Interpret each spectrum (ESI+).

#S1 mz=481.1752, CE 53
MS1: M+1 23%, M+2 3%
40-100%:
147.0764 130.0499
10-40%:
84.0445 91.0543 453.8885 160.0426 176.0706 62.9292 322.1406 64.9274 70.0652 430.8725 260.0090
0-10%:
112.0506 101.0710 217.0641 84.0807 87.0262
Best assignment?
Low-mass fragments fit 147.0764 C5H11N2O3+, 130.0499 C5H8NO3+, 112.0506 C4H6N3O+, 101.0710 C4H9N2O+, 91.0543 C7H7+, 84.0807 C5H10N+, 84.0445 C4H6NO+, 70.0652 C4H8N+. Possible markers: 91.0543 (benzyl or tropylium), 84.0445 (glutamate or glutamine fragment). Ranked ion formulas (unconfirmed): C21H29N4O7S+ (score 0.20, explains 71%). Observed at 514 s.

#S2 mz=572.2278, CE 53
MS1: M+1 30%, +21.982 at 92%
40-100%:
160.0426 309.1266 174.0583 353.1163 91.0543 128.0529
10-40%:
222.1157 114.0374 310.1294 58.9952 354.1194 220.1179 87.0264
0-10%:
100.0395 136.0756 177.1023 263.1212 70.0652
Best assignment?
Low-mass fragments fit 136.0756 C8H10NO+, 100.0395 C4H6NO2+, 91.0543 C7H7+, 70.0652 C4H8N+. Possible markers: 91.0543 (benzyl or tropylium). Ranked ion formulas (unconfirmed): C25H38N3O10S+ (score 0.20, explains 100%). Observed at 515 s.

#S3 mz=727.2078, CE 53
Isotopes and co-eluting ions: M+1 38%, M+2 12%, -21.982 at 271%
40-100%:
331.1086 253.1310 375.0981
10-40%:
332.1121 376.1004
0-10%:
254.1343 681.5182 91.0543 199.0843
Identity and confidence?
[2M+Na]+ of C16H20N2O5S; best candidate, uncertain: Benzylpenicilloic acid, CC1(C)SC(C(NC(=O)Cc2ccccc2)C(=O)O)NC1C(=O)O. Likely class: Carboxylic acids and derivatives. Another ion of the same compound would help confirm this. Observed at 515 s.
Peak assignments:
- 253.1310 C14H18N2NaO+

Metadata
Mass spectrometer: Thermo Q Exactive Orbitrap
Run type: pooled QC
Method: MS/MS positive mode
Run details: material: Cultured cells; chromatography: HILIC; SeQuant ZIC-pHILIC (150 x 4.2 mm, 5 um)
Project: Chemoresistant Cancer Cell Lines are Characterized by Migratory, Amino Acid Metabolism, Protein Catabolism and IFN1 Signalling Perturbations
